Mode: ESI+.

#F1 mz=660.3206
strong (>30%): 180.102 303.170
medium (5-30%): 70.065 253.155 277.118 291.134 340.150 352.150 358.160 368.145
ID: Best ion formula, uncertain: C32H46N5O10+. Class: Peptidomimetics. It comes off at 3.2 min.
Annotated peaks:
- 70.065 C4H8N+
- 180.102 C10H14NO2+
- 253.155 C13H21N2O3+
- 277.118 C14H17N2O4+
- 291.134 C15H19N2O4+
- 303.170 C17H23N2O3+
- 340.150 C15H22N3O6+
- 352.150 C16H22N3O6+
- 368.145 C16H22N3O7+

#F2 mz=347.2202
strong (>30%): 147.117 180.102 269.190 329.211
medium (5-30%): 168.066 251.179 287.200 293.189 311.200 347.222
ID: Ion formula C21H31O4+; adduct and structure open. Class: Steroids and steroid derivatives. It comes off at 3.2 min.
Annotated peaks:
- 147.117 C11H15+
- 251.179 C19H23+ loss of C2H8O4
- 269.190 C19H25O+ loss of C2H6O3
- 287.200 C19H27O2+ loss of C2H4O2
- 293.189 C21H25O+ loss of 3 H2O
- 311.200 C21H27O2+ loss of 2 H2O
- 329.211 C21H29O3+ loss of H2O
- 347.222 C21H31O4+ (precursor)
Structure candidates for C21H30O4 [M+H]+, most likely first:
- CC(=O)C1(O)CCC2C3C(=O)C=C4CC(O)CCC4(C)C3CCC21C, p=0.05
- CC(=O)C1CCC2C3=CC(=O)C4CC(O)C(O)CC4(C)C3CCC12C, p=0.05
- something else, p=0.90

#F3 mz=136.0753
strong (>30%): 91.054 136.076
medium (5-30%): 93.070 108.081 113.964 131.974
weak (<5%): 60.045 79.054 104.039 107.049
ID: Ion formula C8H10NO+; adduct and structure open. This scan alone may not settle the call. It comes off at 3.2 min.
Annotated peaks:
- 60.045 C2H6NO+ loss of C6H4
- 91.054 C7H7+ loss of CH3NO
- 93.070 C7H9+ loss of HNCO
- 108.081 C7H10N+ loss of CO
- 136.076 C8H10NO+ (precursor)

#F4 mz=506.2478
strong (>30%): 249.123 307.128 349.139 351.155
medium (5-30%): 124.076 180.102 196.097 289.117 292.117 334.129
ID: Small ions: 124.076 C7H10NO+. Formula candidates: C25H36N3O8+ (98% of fragment height). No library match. It comes off at 3.3 min.

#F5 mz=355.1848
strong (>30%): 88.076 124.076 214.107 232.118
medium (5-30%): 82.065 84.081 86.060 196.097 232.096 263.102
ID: Ion C17H27N2O6+, likely [M+H]+ of C17H26N2O6; structure open. Class: Carboxylic acids and derivatives. This scan alone may not settle the call. It comes off at 3.3 min.
Annotated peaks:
- 82.065 C5H8N+
- 84.081 C5H10N+
- 86.060 C4H8NO+
- 88.076 C4H10NO+
- 124.076 C7H10NO+
- 196.097 C10H14NO3+
- 214.107 C10H16NO4+
- 232.118 C10H18NO5+

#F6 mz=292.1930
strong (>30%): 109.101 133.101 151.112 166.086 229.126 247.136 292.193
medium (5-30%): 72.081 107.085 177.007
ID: Losses from the precursor: C2H7N to 247.136. Small ions: 72.081 C4H10N+. Formula: undetermined. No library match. It comes off at 3.3 min.

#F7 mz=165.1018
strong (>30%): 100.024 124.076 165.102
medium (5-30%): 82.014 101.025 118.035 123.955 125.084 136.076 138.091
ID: Best ion formula, uncertain: C9H13N2O+. It comes off at 3.3 min.
Annotated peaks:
- 124.076 C7H10NO+ loss of C2H3N
- 136.076 C8H10NO+ loss of CH3N
- 138.091 C8H12NO+ loss of HCN
- 165.102 C9H13N2O+ (precursor)

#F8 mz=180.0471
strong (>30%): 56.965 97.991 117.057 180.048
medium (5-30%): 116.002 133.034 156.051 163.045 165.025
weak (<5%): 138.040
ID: Best ion formula, uncertain: C9H10NOS+. The call may need more than this one scan. Some main peaks are unassigned, so the spectrum may be mixed. It comes off at 3.4 min.

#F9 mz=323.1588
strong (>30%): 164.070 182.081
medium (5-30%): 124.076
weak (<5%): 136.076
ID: Best ion formula, uncertain: C16H23N2O5+. It comes off at 3.4 min.
Annotated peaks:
- 124.076 C7H10NO+
- 164.070 C9H10NO2+
- 182.081 C9H12NO3+

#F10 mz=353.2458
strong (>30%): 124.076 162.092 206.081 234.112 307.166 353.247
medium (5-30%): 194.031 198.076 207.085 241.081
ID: Small ions: 124.076 C7H10NO+. Formula: undetermined. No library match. It comes off at 3.4 min.

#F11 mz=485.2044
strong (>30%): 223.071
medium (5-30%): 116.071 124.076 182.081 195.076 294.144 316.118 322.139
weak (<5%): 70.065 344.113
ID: Best ion formula, uncertain: C21H33N4O7S+. This ion alone may not settle the call. It comes off at 3.4 min.
Annotated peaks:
- 70.065 C4H8N+
- 116.071 C5H10NO2+
- 124.076 C7H10NO+
- 182.081 C9H12NO3+
- 195.076 C9H11N2O3+
- 223.071 C10H11N2O4+
- 294.144 C14H20N3O4+
- 322.139 C15H20N3O5+

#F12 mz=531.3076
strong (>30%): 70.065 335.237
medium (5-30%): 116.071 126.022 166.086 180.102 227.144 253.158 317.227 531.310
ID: Formula candidates: C26H47N2O7S+ (85% of fragment height). Assuming C26H47N2O7S+: peaks explained: 317.227 C24H29+, 227.144 C16H19O+, 180.102 C10H14NO2+, 166.086 C9H12NO2+, 126.022 C2H8NO3S+, 116.071 C5H10NO2+, 70.065 C4H8N+. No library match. It comes off at 3.5 min.

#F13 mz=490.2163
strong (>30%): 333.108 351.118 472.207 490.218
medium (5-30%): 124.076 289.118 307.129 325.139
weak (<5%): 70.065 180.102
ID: Losses from the precursor: H2O to 472.207. Formula candidates: C24H32N3O8+ (96% of fragment height). The first would be C24H31N3O8 as [M+H]+. Assuming C24H32N3O8+: fragments: 472.207 C24H30N3O7+, 351.118 C16H19N2O7+, 333.108 C16H17N2O6+, 325.139 C15H21N2O6+, 307.129 C15H19N2O5+, 289.118 C15H17N2O4+, 180.102 C10H14NO2+, 124.076 C7H10NO+, 70.065 C4H8N+. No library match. It comes off at 3.5 min.

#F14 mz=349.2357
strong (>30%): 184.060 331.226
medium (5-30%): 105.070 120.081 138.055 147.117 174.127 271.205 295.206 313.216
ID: Losses from the precursor: H2O to 331.226, 2 H2O to 313.216. Small ions: 174.127 C12H16N+, 147.117 C11H15+, 138.055 C7H8NO2+, 120.081 C8H10N+, 105.070 C8H9+. Formula: undetermined. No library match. It comes off at 3.5 min.

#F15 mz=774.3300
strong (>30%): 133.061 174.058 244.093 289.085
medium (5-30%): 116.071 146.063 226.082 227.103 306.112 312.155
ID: Small ions: 116.071 C5H10NO2+. Formula: undetermined. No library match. It comes off at 3.5 min.

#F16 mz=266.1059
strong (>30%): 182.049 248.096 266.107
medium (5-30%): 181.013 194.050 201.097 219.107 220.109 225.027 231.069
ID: [M+H]+ of C11H15N5OS, probably CSc1nc(NCC=C(C)CO)c2[nH]cnc2n1. Class: Imidazopyrimidines. It comes off at 3.6 min.
Annotated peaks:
- 182.049 C6H8N5S+ loss of C5H8O
- 194.050 C7H8N5S+ loss of C4H8O
- 231.069 C11H11N4S+ loss of H2O + NH3
- 248.096 C11H14N5S+ loss of H2O
- 266.107 C11H16N5OS+ (precursor)
Structure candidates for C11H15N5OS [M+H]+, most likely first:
- CSc1nc(NCC=C(C)CO)c2[nH]cnc2n1, p=0.75
- something else, p=0.25

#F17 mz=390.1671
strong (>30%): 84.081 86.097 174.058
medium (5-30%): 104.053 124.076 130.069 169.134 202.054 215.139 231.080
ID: Best ion formula, uncertain: C16H28N3O6S+. It comes off at 3.6 min.
Annotated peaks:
- 84.081 C5H10N+
- 86.097 C5H12N+
- 104.053 C4H10NS+
- 124.076 C7H10NO+
- 130.069 C6H12NS+
- 169.134 C9H17N2O+
- 174.058 C7H12NO2S+
- 202.054 C8H12NO3S+
- 215.139 C10H19N2O3+
- 231.080 C9H15N2O3S+

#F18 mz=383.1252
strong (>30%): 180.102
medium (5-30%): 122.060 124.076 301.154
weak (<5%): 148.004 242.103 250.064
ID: Formula candidates: C17H23N2O6S+ (89% of fragment height). The first would be C17H22N2O6S as [M+H]+. Assuming C17H23N2O6S+: main product ions: 301.154 C17H21N2O3+, 180.102 C10H14NO2+, 124.076 C7H10NO+, 122.060 C7H8NO+. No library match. It comes off at 3.6 min.

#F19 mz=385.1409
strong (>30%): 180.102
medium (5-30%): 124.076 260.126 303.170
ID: Formula candidates: C17H25N2O6S+ (85% of fragment height). The first would be C17H24N2O6S as [M+H]+. Assuming C17H25N2O6S+: fragment formulas: 303.170 C17H23N2O3+, 180.102 C10H14NO2+, 124.076 C7H10NO+. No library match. It comes off at 3.7 min.

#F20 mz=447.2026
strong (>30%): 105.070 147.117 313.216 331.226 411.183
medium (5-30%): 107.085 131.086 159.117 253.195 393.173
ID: Ion C21H35O8S+, likely [M+H]+ of C21H34O8S; structure open. Class: Steroids and steroid derivatives. It comes off at 3.7 min.
Annotated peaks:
- 105.070 C8H9+
- 107.085 C8H11+
- 131.086 C10H11+
- 147.117 C11H15+
- 159.117 C12H15+
- 253.195 C19H25+
- 393.173 C21H29O5S+ loss of 3 H2O
- 411.183 C21H31O6S+ loss of 2 H2O
Structure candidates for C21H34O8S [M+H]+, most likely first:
- Ptilosteroid A, C=CC1C(O)C(O)C2C3CCC4C(O)C(O)C(OS(=O)(=O)O)CC4(C)C3CCC12C, p=0.09
- CC12CCC(O)CC1CCC1C2C(=O)CC2(C)C1CCC2(O)C(O)COS(=O)(=O)O (in silico), p=0.04
- something else, p=0.87

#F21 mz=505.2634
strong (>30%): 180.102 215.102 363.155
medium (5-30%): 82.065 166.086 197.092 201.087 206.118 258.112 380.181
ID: Best ion formula, uncertain: C25H37N4O7+. It comes off at 3.7 min.
Annotated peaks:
- 82.065 C5H8N+
- 166.086 C9H12NO2+
- 180.102 C10H14NO2+
- 197.092 C9H13N2O3+
- 201.087 C8H13N2O4+
- 206.118 C12H16NO2+
- 215.102 C9H15N2O4+
- 258.112 C15H16NO3+
- 363.155 C18H23N2O6+
- 380.181 C18H26N3O6+

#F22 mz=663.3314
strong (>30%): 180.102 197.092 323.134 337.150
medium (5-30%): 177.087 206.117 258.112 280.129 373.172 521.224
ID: Formula candidates: C30H51N2O14+ (91% of fragment height). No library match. It comes off at 3.7 min.

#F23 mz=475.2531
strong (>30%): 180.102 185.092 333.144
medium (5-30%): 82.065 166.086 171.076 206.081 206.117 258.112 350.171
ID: Ion C24H35N4O6+, likely [M+H]+ of C24H34N4O6; structure open. It comes off at 3.7 min.
Annotated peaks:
- 82.065 C5H8N+
- 166.086 C9H12NO2+
- 171.076 C7H11N2O3+
- 180.102 C10H14NO2+
- 185.092 C8H13N2O3+
- 206.081 C11H12NO3+
- 206.117 C12H16NO2+
- 258.112 C15H16NO3+
- 333.144 C17H21N2O5+
- 350.171 C17H24N3O5+

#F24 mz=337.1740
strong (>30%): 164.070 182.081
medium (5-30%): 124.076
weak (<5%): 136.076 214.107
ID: Ion C17H25N2O5+, likely [M+H]+ of C17H24N2O5; structure open. This scan alone may not settle the call. It comes off at 3.7 min.
Annotated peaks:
- 124.076 C7H10NO+
- 164.070 C9H10NO2+
- 182.081 C9H12NO3+

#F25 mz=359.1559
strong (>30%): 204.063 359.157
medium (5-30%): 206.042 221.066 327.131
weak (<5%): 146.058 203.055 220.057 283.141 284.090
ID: Best ion formula, uncertain: C17H24N2NaO5+. It comes off at 3.7 min.
Annotated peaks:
- 146.058 C7H9NNaO+
- 204.063 C9H11NNaO3+
- 206.042 C8H9NNaO4+
- 220.057 C9H11NNaO4+
- 327.131 C16H20N2NaO4+ loss of CH4O
- 359.157 C17H24N2NaO5+ (precursor)

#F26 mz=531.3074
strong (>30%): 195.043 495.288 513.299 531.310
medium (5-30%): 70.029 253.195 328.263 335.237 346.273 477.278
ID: Best ion formula, uncertain: C26H47N2O7S+. The call may need more than this one scan. It comes off at 3.8 min.
Annotated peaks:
- 70.029 C3H4NO+
- 253.195 C19H25+
- 328.263 C22H34NO+
- 346.273 C22H36NO2+
- 477.278 C26H41N2O4S+ loss of 3 H2O
- 495.288 C26H43N2O5S+ loss of 2 H2O
- 513.299 C26H45N2O6S+ loss of H2O
- 531.310 C26H47N2O7S+ (precursor)

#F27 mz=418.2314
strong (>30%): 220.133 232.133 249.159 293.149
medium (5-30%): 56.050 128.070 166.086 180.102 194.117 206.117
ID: Best ion formula, uncertain: C22H32N3O5+. It comes off at 3.8 min.
Annotated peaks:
- 56.050 C3H6N+
- 128.070 C6H10NO2+
- 166.086 C9H12NO2+
- 180.102 C10H14NO2+
- 194.117 C11H16NO2+
- 206.117 C12H16NO2+
- 220.133 C13H18NO2+
- 232.133 C14H18NO2+
- 249.159 C14H21N2O2+
- 293.149 C15H21N2O4+

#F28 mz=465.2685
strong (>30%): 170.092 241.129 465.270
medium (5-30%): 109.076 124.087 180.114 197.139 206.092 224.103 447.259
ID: Ion C23H37N4O6+, likely [M+H]+ of C23H36N4O6; structure open. Class: Peptidomimetics. It comes off at 3.9 min.
Annotated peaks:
- 109.076 C6H9N2+
- 124.087 C6H10N3+
- 170.092 C7H12N3O2+
- 180.114 C9H14N3O+
- 197.139 C9H17N4O+
- 206.092 C10H12N3O2+
- 224.103 C10H14N3O3+
- 241.129 C10H17N4O3+
- 447.259 C23H35N4O5+ loss of H2O
- 465.270 C23H37N4O6+ (precursor)

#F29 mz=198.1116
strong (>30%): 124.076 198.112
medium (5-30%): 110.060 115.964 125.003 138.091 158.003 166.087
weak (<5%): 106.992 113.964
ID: Ion C10H16NO3+, likely [M+H]+ of C10H15NO3; structure open. It comes off at 3.9 min.
Annotated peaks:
- 110.060 C6H8NO+ loss of C4H8O2
- 124.076 C7H10NO+ loss of C3H6O2
- 138.091 C8H12NO+ loss of C2H4O2
- 166.087 C9H12NO2+ loss of CH4O
- 198.112 C10H16NO3+ (precursor)

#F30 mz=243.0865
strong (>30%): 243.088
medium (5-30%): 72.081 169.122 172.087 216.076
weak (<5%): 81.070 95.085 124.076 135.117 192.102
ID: Best ion formula, uncertain: C12H11N4O2+. It comes off at 3.9 min.

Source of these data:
Organism or sample type: Panthera leo
MS platform: Q Exactive
Study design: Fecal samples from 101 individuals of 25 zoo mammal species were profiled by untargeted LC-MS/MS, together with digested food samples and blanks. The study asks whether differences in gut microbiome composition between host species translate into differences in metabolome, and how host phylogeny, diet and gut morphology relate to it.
Method: LC-MS/MS, Q Exactive, DDA
Extract: 50% methanol
Material: feces
Title: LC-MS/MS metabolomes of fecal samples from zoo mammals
